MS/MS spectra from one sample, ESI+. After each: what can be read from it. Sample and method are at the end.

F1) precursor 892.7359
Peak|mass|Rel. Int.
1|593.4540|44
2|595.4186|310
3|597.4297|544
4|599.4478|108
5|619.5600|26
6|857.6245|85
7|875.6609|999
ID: Tentative composition C57H98NO6+. This scan alone may not settle the call. Much of the strong signal is not assigned to this ion. Retention 25.9 min.

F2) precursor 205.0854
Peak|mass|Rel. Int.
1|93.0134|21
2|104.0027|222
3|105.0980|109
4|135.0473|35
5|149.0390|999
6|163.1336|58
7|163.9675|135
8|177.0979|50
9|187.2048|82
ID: Tentative composition C12H13O3+. Retention 26.0 min.

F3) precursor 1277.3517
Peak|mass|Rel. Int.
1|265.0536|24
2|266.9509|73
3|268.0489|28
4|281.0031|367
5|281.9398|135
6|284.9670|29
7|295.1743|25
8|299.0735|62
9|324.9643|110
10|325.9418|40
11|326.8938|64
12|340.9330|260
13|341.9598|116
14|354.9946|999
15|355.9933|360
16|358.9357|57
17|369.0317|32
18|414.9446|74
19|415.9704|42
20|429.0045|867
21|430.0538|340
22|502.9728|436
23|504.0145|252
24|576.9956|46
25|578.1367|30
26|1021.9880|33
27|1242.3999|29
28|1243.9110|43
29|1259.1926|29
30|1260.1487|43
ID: Likely siloxane background ion. This scan alone may not settle the call. Estimated probability 0.93. Retention 26.0 min.

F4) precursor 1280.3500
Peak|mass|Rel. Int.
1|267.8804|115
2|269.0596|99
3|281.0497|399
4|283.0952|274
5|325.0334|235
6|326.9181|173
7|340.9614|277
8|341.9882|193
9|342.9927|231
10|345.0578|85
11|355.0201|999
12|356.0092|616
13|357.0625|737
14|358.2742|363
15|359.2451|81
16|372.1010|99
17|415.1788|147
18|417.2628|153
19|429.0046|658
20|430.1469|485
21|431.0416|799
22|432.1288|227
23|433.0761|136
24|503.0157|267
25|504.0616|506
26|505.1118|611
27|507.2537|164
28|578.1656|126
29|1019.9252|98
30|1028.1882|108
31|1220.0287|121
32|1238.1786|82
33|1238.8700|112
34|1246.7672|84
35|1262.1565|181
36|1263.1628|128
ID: Likely siloxane background ion. This scan alone may not settle the call. Estimated probability 0.93. Retention 26.1 min.

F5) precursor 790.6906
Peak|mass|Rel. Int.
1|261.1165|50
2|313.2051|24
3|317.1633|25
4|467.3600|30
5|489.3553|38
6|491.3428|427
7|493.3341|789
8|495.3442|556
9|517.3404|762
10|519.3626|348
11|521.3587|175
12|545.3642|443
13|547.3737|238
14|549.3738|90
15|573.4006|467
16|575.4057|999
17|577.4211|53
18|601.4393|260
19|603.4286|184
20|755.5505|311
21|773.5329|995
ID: Tentative composition C49H92NO6+. This scan alone may not settle the call. Much of the strong signal is not assigned to this ion. Retention 26.1 min.

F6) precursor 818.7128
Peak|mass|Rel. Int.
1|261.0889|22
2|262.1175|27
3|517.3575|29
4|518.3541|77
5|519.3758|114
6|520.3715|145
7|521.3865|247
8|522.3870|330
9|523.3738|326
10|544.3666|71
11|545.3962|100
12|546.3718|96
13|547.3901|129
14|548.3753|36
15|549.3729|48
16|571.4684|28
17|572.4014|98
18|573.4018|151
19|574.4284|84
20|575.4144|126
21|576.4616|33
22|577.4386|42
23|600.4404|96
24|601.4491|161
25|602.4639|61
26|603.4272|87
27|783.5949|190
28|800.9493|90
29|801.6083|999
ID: Tentative composition C51H94NO6+. What was isolated is the M+2 isotope of that ion. Retention 26.2 min.

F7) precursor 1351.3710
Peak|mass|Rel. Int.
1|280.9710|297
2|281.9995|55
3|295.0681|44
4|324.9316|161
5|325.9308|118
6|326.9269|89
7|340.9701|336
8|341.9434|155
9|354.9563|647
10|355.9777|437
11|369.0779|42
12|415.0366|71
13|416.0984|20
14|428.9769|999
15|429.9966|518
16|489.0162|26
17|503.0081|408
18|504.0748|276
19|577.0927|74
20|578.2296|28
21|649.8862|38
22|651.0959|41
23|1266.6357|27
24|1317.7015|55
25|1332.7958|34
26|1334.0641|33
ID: Likely siloxane background ion. This scan alone may not settle the call. Estimated probability 0.93. Retention 26.3 min.

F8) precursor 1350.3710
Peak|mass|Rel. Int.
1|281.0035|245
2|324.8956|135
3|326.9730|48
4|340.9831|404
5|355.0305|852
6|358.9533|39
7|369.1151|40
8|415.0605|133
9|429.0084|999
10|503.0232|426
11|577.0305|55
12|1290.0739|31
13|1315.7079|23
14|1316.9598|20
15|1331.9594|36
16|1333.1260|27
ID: Likely siloxane background ion. This scan alone may not settle the call. Estimated probability 0.93. Retention 26.4 min.

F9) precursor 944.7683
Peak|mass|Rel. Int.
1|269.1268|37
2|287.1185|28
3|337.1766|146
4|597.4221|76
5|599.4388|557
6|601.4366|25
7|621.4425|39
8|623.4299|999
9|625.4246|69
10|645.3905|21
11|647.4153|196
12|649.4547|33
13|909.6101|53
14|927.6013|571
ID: Tentative composition C61H102NO6+. This scan alone may not settle the call. Retention 26.4 min.

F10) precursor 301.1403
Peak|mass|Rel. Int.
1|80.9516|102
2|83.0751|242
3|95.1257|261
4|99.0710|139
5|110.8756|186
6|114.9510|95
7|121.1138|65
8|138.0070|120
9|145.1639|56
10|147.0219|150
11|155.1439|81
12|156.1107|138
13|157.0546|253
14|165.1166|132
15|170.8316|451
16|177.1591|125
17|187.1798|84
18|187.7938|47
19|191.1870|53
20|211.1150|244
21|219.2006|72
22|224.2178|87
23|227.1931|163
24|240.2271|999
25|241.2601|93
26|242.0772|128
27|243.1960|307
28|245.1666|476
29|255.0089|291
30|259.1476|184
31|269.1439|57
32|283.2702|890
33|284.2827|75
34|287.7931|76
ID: Tentative composition C16H22NaO4+. This scan alone may not settle the call. Retention 26.4 min.

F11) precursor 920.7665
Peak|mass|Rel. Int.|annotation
1|287.2426|28|
2|313.2701|22|
3|337.2818|39|
4|571.4500|21|
5|573.4644|156|C40H61O2+
6|574.4842|33|
7|575.4888|33|
8|597.5215|62|C40H69O3+
9|598.6931|30|
10|599.5176|682|C43H67O+
11|601.5230|60|
12|621.5152|50|
13|623.5011|377|C41H67O4+
14|625.5210|90|C41H69O4+
15|649.5117|171|
16|885.7694|71|
17|903.7296|999|
ID: Tentative composition C59H102NO6+. This scan alone may not settle the call. Estimated probability 0.89. Retention 26.5 min.

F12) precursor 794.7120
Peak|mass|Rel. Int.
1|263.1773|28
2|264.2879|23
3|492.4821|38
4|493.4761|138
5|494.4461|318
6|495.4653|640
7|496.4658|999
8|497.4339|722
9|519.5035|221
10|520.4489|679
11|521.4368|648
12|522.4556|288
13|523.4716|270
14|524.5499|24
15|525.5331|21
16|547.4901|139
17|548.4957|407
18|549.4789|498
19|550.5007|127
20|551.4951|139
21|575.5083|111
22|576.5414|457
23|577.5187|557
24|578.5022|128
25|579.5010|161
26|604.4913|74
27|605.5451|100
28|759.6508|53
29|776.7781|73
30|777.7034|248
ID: Tentative composition C49H94NO6+. What was isolated is the M+2 isotope of that ion. Retention 26.6 min.

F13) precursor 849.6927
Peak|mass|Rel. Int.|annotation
1|95.0853|10|C7H11+
2|109.1011|8|C8H13+
3|121.1015|6|C9H13+
4|263.2377|10|C18H31O+
5|303.2298|7|C18H32NaO2+
6|545.4559|14|
7|547.4720|109|C35H63O4+
8|549.4870|17|
9|567.4385|17|
10|569.4545|120|
11|571.4709|27|
12|573.4874|38|
13|593.4551|16|C37H62NaO4+
14|595.4701|49|
15|599.5035|53|C39H67O4+
16|601.5165|6|
17|621.4858|73|C39H66NaO4+
18|623.5010|6|
19|849.6935|999|C53H94NaO6+ precursor
ID: Tentative composition C53H94NaO6+. Retention 26.7 min.

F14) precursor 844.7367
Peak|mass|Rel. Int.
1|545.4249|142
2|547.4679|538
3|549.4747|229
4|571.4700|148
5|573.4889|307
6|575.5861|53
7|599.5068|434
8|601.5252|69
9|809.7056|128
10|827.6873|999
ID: The ion is C53H98NO6+. Retention 26.7 min.

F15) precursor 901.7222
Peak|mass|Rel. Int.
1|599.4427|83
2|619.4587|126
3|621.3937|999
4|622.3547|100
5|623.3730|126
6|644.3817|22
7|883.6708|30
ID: The ion is C57H98NaO6+. This scan alone may not settle the call. Much of the strong signal is not assigned to this ion. Retention 26.8 min.

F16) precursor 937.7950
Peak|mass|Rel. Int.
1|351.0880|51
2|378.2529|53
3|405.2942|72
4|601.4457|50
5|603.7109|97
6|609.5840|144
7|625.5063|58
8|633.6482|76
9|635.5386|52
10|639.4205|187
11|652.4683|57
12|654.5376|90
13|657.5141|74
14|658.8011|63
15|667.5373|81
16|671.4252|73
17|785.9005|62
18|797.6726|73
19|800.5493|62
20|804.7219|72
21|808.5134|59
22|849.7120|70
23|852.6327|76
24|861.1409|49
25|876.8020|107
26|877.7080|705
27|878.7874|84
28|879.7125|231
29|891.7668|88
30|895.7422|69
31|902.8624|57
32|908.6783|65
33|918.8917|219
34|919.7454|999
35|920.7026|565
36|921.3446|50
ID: Tentative composition C59H105N2O6+. Another ion of the same compound would help confirm this. Retention 26.8 min.

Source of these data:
Instrument: LTQ Velos ETD
Sample: run type: pooled QC; method: LC-MS/MS lipidomics positive mode
Data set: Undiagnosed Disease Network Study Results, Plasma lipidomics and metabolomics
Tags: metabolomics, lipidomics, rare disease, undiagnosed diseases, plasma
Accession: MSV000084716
